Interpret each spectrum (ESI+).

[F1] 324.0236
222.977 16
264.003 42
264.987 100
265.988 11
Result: Neutral losses: C2H4O2 to 264.003. Candidate ion formulas, none certain: C8H16KNO8P+ (81% of fragment height). Retention time: 4624 s.

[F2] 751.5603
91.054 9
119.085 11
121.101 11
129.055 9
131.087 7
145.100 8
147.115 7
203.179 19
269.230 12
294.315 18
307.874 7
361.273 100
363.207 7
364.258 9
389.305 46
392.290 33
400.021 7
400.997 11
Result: Tentatively the lipid PA 41:3 (C44H81O8P, [M+H-H2O]+). Retention time: 4611 s.
Peak formulas, by exact mass: 91.054 C7H7+ | 119.085 C9H11+ | 121.101 C9H13+ | 129.055 C6H9O3+ | 145.100 C11H13+ | 203.179 C15H23+ | 361.273 C23H37O3+ | 363.207 C21H32O3P+ | 389.305 C25H41O3+ | 392.290 C24H40O4+•

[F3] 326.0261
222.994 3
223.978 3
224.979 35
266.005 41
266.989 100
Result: Neutral losses: C2H4O2 to 266.005. Candidate ion formulas, none certain: C12H12N3O4S2+ (95% of fragment height). Retention time: 4678 s.

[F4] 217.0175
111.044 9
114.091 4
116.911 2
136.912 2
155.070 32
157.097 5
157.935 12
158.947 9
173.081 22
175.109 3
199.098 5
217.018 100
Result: By mass alone: 111.044 C6H7O2+. Retention time: 4628 s.

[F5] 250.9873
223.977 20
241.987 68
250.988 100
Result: Reads as inorganic or metal-containing ion. Retention time: 4654 s.

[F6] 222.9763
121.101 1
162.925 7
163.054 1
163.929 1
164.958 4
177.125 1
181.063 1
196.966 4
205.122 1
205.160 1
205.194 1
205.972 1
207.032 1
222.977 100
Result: Reads as inorganic or metal-containing ion. Retention time: 4675 s.

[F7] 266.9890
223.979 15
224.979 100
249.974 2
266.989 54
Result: Reads as inorganic or metal-containing ion. Retention time: 4650 s.

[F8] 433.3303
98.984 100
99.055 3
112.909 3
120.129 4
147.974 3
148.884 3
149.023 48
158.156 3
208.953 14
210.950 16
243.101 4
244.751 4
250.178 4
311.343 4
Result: Best ion formula, uncertain: C27H45O4+. This scan alone may not settle the call. Some main peaks are unassigned, so the spectrum may be mixed. Retention time: 4670 s.

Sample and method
Source: Homo sapiens
MS platform: LTQ Orbitrap Velos
Time: 3 hours
Method: lipidomics, positive mode
Treatment: MERS-CoV delta4b mutant infection
Material: Calu-3 2B4 cells
Dataset: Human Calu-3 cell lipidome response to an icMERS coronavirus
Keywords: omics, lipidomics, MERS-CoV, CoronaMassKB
